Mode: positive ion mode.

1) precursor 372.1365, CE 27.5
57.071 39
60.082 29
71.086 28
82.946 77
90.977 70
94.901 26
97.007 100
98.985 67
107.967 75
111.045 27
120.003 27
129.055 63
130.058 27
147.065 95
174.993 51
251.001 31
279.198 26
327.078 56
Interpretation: Fragments with one fitting formula: 111.045 C6H7O2+, 71.086 C5H11+, 60.082 C3H10N+, 57.071 C4H9+. No formula scored well. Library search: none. The spectrum may be mixed. RT 9.7 min.

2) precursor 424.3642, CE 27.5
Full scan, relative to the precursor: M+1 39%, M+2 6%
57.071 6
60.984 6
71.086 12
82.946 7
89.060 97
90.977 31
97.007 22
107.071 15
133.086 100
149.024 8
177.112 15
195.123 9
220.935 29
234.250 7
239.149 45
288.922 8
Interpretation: [M+NH4]+ of C22H46O6; a weak lead is Laureth-5, CCCCCCCCCCCCOCCOCCOCCOCCOCCO or something close to it. RT 9.7 min.
Candidates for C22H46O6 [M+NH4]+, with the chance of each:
Laureth-5, CCCCCCCCCCCCOCCOCCOCCOCCOCCO, p=58%
CCCCCCCCCCC(C)OCCOCCOCCOCCOCCO, p=11%
none of these, p=31%
Fragment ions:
239.149: C10H23O6+
195.123: C8H19O5+
107.071: C4H11O3+
71.086: C5H11+
57.071: C4H9+

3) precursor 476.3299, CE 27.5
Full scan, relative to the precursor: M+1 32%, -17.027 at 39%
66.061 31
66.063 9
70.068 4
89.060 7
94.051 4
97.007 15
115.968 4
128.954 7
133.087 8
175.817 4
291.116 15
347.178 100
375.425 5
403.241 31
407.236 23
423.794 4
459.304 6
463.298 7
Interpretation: Fragments with one fitting formula: 133.087 C6H13O3+, 89.060 C4H9O2+. No formula scored well. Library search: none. RT 9.7 min.

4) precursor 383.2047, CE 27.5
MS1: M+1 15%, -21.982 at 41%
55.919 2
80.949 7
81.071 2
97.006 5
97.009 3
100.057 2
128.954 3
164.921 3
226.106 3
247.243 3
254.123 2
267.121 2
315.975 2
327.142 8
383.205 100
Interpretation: [M+Na]+ of C18H32O7; a weak lead is Tributyl citrate, CCCCOC(=O)CC(O)(CC(=O)OCCCC)C(=O)OCCCC or something close to it. RT 9.7 min.

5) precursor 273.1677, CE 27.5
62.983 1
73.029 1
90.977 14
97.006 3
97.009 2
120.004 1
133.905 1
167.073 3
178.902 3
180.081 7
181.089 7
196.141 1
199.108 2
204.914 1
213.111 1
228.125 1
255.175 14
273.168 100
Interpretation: Ion formula C12H26NaO5+; adduct and structure open. Another ion of the same compound would help confirm this. The spectrum may be mixed. RT 9.7 min.

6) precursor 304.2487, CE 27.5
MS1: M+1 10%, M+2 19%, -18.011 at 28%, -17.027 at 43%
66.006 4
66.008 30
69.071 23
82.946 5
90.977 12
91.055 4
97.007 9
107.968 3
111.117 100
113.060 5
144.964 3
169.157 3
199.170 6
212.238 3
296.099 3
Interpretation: Likely 2,2,4-Trimethyl-1,3-pentadienol diisobutyrate, CC(C)C(=O)OCC(C)(C)C(OC(=O)C(C)C)C(C)C (C16H30O4, [M+NH4]+). Class: Carboxylic acids and derivatives. RT 9.7 min.
Candidates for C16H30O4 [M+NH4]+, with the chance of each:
2,2,4-Trimethyl-1,3-pentadienol diisobutyrate, CC(C)C(=O)OCC(C)(C)C(OC(=O)C(C)C)C(C)C, p=85%
(3-butanoyloxy-2,2,4-trimethylpentyl) butanoate, CCCC(=O)OCC(C)(C)C(OC(=O)CCC)C(C)C, p=4%
none of these, p=11%
Fragment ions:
199.170: C12H23O2+
113.060: C6H9O2+
111.117: C8H15+
69.071: C5H9+

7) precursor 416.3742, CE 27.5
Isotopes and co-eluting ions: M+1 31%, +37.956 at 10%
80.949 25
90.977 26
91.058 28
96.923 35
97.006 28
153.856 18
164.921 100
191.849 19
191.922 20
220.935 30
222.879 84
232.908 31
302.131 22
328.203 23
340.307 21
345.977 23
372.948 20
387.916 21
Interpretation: Best ion formula, uncertain: C24H50NO4+. This scan alone may not settle the call. Some main peaks are unassigned, so the spectrum may be mixed. RT 9.7 min.

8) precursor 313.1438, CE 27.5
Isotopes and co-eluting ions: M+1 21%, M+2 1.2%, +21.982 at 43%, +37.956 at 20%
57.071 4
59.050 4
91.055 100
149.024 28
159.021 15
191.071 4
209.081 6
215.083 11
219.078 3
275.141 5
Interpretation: Likely Benzyl butyl phthalate, CCCCOC(=O)c1ccccc1C(=O)OCc1ccccc1 or a close isomer (C19H20O4, [M+H]+). Class: Benzene and substituted derivatives. RT 9.7 min.
Candidates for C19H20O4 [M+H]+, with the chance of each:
Benzyl butyl phthalate, CCCCOC(=O)c1ccccc1C(=O)OCc1ccccc1, p=83%
none of these, p=17%
Fragment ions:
209.081: C11H13O4+
191.071: C11H11O3+
149.024: C8H5O3+
91.055: C7H7+
59.050: C3H7O+

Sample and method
Organism or sample type: Homo sapiens
MS platform: Thermo Q Exactive Orbitrap
This injection: strain: TERT-hWA; treatment: adipogenic differentiation cocktail; material: Adipocyte spheroids; time: day 12; extract: hexane phase; method: hexane phase; reversed phase C18; positive mode
Title: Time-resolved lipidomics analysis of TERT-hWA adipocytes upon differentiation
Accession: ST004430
